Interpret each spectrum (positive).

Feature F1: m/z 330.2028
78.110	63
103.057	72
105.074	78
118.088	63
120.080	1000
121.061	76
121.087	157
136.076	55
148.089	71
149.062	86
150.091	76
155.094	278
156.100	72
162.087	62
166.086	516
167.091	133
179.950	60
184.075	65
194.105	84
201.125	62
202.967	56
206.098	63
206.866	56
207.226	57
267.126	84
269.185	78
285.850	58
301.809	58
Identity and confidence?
By mass alone: 118.088 C5H12NO2+. Candidate ion formulas, none certain: C15H28N3O5+ (score 0.14, explains 73%). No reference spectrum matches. Observed at 0.5 min.

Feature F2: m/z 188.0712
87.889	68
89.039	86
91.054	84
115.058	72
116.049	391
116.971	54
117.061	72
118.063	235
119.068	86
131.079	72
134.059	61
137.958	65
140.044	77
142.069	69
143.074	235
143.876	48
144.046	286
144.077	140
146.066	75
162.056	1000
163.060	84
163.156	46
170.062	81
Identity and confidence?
The ion is C11H10NO2+. A better scan would help confirm this. Observed at 1.4 min.
Peaks:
  89.039: C7H5+
  91.054: C7H7+
  116.049: C8H6N+
  144.046: C9H6NO+
  162.056: C9H8NO2+

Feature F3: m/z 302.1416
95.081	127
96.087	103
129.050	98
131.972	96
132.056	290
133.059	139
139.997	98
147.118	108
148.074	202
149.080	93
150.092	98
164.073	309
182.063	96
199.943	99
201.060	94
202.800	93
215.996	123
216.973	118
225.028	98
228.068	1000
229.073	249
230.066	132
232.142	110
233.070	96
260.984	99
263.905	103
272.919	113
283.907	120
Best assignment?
Likely Sulfonterol, CC(C)(C)NCC(O)c1ccc(O)c(CS(C)(=O)=O)c1 (C14H23NO4S, [M+H]+). Observed at 2.1 min.
Peaks:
  147.118: C11H15+
  149.080: C6H13O4+
  150.092: C9H12NO+
  164.073: C6H14NO2S+
  182.063: C9H12NOS+
  201.060: C9H13O3S+
  228.068: C10H14NO3S+
Candidates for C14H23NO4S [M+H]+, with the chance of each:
  Sulfonterol, CC(C)(C)NCC(O)c1ccc(O)c(CS(C)(=O)=O)c1: 0.81
  other: 0.19

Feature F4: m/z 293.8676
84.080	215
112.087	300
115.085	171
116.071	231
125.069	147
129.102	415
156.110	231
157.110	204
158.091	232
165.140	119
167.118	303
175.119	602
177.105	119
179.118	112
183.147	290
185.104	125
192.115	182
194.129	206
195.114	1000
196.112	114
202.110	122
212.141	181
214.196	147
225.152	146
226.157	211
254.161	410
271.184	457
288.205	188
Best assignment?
By mass alone: 84.080 C5H10N+. Commonly read as 84.080 (lysine or pipecolate immonium), though other structures fit. No formula scored well. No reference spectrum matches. Observed at 2.5 min.

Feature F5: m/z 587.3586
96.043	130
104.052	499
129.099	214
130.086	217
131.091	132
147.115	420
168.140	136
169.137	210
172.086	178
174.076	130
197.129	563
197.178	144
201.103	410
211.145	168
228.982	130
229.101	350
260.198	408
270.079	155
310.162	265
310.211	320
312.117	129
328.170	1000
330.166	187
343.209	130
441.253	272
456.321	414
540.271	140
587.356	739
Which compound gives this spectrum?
Tentatively CSCCC(NC(=O)C1CCCN1C(=O)C(N)C(C)C)C(=O)NC(CC(C)C)C(=O)NC(CCCCN)C(=O)O or a related isomer (C27H50N6O6S, [M+H]+). Observed at 2.8 min.
Peaks:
  104.052: C4H10NS+
  130.086: C6H12NO2+
  147.115: C6H15N2O2+
  168.140: C10H18NO+
  172.086: C10H10N3+
  197.129: C10H17N2O2+
  201.103: C12H13N2O+
  211.145: C11H19N2O2+
  228.982: C8H5O6S+
  260.198: C12H26N3O3+
  328.170: C15H26N3O3S+
  330.166: C14H24N3O6+
  587.356: C27H51N6O6S+ (precursor)
Candidates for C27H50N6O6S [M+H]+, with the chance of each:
  CSCCC(NC(=O)C1CCCN1C(=O)C(N)C(C)C)C(=O)NC(CC(C)C)C(=O)NC(CCCCN)C(=O)O: 0.40
  CSCCC(NC(=O)C1CCCN1C(=O)C(N)C(C)C)C(=O)NC(CCCCN)C(=O)NC(CC(C)C)C(=O)O (in silico): 0.03
  other: 0.57

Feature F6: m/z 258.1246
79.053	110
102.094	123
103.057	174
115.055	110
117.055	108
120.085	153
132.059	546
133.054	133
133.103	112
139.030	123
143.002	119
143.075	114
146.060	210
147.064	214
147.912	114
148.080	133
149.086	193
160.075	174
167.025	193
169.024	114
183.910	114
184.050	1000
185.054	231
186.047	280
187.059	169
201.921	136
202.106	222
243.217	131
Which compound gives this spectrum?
By mass alone: 115.055 C9H7+. Candidate ion formulas, none certain: C14H16N3O2+ (score 0.18, explains 36%). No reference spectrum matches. Observed at 2.8 min.

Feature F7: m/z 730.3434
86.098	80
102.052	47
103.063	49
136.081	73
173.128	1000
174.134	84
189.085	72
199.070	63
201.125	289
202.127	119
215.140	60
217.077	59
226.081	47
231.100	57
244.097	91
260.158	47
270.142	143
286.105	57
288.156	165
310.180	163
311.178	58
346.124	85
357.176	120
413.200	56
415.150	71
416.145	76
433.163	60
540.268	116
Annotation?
By mass alone: 86.098 C5H12N+. No formula scored well. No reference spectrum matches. Observed at 3.0 min.

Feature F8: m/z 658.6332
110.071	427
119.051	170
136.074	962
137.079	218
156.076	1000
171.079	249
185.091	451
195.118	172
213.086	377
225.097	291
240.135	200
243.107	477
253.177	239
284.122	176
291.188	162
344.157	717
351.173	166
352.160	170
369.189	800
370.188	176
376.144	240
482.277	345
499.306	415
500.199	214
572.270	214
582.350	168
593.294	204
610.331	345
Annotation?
No formula scored well. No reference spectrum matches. Observed at 3.0 min.

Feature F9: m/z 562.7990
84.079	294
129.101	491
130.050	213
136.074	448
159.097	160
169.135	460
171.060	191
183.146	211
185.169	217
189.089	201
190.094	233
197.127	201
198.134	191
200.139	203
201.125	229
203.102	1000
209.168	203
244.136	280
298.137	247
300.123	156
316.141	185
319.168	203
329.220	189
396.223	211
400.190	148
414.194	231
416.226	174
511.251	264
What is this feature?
By mass alone: 84.079 C5H10N+. Commonly read as 84.079 (lysine or pipecolate immonium), though other structures fit. No formula scored well. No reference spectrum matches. Observed at 3.2 min.

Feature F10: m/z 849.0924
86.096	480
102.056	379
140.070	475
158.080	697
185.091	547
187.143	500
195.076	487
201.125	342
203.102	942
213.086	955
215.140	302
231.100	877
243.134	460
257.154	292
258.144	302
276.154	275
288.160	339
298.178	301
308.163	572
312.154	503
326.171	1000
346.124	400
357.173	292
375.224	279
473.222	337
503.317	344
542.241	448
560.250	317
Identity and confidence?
By mass alone: 102.056 C4H8NO2+, 86.096 C5H12N+. Commonly read as 86.096 (leucine or isoleucine immonium), though other structures fit. No formula scored well. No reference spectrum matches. Observed at 3.2 min.

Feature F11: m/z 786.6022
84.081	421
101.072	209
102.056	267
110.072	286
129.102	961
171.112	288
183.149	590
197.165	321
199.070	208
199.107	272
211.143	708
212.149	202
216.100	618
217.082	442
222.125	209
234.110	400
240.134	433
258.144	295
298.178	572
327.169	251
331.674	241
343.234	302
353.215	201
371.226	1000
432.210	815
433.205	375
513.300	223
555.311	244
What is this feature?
By mass alone: 102.056 C4H8NO2+, 101.072 C4H9N2O+, 84.081 C5H10N+. Commonly read as 84.081 (lysine or pipecolate immonium), though other structures fit. No formula scored well. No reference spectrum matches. Observed at 3.3 min.

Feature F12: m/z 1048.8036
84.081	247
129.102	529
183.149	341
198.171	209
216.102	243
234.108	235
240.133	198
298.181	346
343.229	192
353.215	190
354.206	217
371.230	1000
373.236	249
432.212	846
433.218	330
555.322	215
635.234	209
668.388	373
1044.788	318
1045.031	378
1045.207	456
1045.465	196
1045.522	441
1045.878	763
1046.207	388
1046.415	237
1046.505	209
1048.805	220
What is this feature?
By mass alone: 84.081 C5H10N+. Commonly read as 84.081 (lysine or pipecolate immonium), though other structures fit. No formula scored well. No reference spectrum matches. Observed at 3.3 min.

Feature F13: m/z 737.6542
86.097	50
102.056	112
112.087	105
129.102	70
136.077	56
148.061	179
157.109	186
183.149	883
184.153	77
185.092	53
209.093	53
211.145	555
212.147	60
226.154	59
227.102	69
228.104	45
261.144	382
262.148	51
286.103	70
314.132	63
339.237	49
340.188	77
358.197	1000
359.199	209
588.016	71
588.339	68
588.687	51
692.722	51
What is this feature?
By mass alone: 102.056 C4H8NO2+, 86.097 C5H12N+. No formula scored well. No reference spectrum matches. Observed at 3.4 min.

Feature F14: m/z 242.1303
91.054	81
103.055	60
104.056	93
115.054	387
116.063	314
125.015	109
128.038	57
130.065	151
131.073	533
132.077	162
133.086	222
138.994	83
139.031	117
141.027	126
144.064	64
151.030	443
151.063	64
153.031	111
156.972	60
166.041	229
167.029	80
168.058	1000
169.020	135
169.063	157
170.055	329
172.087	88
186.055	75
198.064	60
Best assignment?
Likely threo-Dihydrobupropion, CC(NC(C)(C)C)C(O)c1cccc(Cl)c1 (C13H20ClNO, [M+H]+). Observed at 3.6 min.

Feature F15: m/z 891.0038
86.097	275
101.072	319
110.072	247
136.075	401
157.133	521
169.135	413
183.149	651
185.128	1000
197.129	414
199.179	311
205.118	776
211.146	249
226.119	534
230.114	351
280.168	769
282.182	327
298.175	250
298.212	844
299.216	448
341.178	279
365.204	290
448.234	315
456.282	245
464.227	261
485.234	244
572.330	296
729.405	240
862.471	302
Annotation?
By mass alone: 101.072 C4H9N2O+, 86.097 C5H12N+. Commonly read as 86.097 (leucine or isoleucine immonium), though other structures fit. No formula scored well. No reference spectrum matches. Observed at 4.3 min.

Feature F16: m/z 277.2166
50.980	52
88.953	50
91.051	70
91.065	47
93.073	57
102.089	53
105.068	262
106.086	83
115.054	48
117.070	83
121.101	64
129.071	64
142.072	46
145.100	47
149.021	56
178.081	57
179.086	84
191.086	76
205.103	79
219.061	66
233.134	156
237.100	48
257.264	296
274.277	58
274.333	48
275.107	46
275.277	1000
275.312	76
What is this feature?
By mass alone: 117.070 C9H9+. No formula scored well. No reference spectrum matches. Observed at 5.2 min.

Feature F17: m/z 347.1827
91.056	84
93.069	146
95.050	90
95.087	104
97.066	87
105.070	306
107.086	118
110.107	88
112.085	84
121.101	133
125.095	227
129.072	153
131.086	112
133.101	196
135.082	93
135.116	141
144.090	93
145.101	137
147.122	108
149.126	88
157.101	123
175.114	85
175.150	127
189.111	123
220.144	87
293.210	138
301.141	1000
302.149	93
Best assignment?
Neutral losses: C2H6O to 301.141. By mass alone: 131.086 C10H11+. Candidate ion formulas, none certain: C15H27N2O7+ (score 0.11, explains 81%). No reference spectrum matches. Observed at 5.4 min.

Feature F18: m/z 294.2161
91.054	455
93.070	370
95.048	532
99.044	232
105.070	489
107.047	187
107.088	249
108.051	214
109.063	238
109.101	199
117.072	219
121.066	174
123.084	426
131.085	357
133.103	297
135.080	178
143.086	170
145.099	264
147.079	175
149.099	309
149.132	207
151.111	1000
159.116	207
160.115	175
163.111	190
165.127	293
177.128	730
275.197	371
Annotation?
By mass alone: 93.070 C7H9+. No formula scored well. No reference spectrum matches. Observed at 5.5 min.

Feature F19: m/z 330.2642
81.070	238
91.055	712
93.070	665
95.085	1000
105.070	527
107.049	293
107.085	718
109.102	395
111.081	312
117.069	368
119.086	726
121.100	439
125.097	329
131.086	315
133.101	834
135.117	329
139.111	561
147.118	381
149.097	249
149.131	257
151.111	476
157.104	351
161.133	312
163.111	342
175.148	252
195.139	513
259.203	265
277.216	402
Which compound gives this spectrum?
Ion formula probably C18H36NO4+. Observed at 5.9 min.
Peaks:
  81.070: C6H9+
  91.055: C7H7+
  93.070: C7H9+
  95.085: C7H11+
  105.070: C8H9+
  107.049: C7H7O+
  107.085: C8H11+
  109.102: C8H13+
  111.081: C7H11O+
  117.069: C9H9+
  119.086: C9H11+
  121.100: C9H13+
  125.097: C8H13O+
  131.086: C10H11+
  133.101: C10H13+
  135.117: C10H15+
  139.111: C9H15O+
  147.118: C11H15+
  149.097: C10H13O+
  151.111: C10H15O+
  161.133: C12H17+
  163.111: C11H15O+
  175.148: C13H19+
  277.216: C18H29O2+

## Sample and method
Organism: Homo sapiens
Acquired on: maXis
Material: breast milk
Method: RPLC positive mode, maXis impact HD
Data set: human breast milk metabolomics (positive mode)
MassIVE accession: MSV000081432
